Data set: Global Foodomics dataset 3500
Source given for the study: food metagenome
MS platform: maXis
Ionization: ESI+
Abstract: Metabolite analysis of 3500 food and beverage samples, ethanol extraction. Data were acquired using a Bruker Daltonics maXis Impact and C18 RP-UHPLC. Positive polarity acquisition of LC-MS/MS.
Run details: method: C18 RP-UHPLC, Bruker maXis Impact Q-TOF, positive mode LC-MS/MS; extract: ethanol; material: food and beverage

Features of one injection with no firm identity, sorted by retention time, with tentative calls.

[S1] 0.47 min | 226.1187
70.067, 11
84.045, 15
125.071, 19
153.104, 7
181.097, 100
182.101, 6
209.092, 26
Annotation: Ion C10H16N3O3+, likely [M+H]+ of C10H15N3O3; structure open. Class: Carboxylic acids and derivatives.
Ranked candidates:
- NC(=O)CCC1NC(=O)C2CCCN2C1=O as [M+H]+ (in silico), p=0.17
- NC(=O)C1CCC(=O)N2CCCC2C(=O)N1 as [M+H]+, p=0.06
- 1,7-diazatricyclo[7.3.0.03,7]dodecane-2,6,8-trione, O=C1C2CCC(=O)N2C(=O)C2CCCN12 as [M+NH4]+, p=0.03
- none of these, p=0.74

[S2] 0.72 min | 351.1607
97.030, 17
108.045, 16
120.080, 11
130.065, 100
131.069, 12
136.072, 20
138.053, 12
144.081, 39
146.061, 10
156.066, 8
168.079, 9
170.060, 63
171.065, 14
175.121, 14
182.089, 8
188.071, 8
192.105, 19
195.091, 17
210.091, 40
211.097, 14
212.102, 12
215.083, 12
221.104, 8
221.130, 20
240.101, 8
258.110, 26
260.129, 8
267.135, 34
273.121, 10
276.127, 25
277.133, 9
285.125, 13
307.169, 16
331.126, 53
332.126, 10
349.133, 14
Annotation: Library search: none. Formula: undetermined. By mass alone: 144.081 C10H10N+, 120.080 C8H10N+, 108.045 C6H6NO+.

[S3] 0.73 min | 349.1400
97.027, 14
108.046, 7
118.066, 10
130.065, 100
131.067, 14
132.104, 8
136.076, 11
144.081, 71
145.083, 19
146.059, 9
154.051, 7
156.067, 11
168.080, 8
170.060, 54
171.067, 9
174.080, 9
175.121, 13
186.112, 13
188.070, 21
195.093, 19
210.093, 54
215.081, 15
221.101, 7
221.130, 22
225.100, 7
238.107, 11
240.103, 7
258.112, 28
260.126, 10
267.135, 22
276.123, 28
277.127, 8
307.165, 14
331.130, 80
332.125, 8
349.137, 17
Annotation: Ion C17H21N2O6+, likely [M+H]+ of C17H20N2O6; structure open.

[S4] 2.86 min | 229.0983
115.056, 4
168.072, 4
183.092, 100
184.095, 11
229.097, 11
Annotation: Likely CC1=NC(C(=O)O)Cc2c1[nH]c1ccccc21 (C13H12N2O2, [M+H]+).
Ranked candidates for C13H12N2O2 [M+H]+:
- CC1=NC(C(=O)O)Cc2c1[nH]c1ccccc21, p=0.72
- none of these, p=0.28

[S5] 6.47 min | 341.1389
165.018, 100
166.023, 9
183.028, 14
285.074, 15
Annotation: Composition C20H21O5+; not identified further. A better scan would help confirm this.

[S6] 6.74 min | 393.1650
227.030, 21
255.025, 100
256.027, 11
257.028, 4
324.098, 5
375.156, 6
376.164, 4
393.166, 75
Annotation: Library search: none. Candidate ion formulas, none certain: C19H25N2O7+ (61% of fragment height).

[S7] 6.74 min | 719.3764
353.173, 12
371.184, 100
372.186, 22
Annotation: Best ion formula, uncertain: C40H56NaO10+. Class: Prenol lipids.
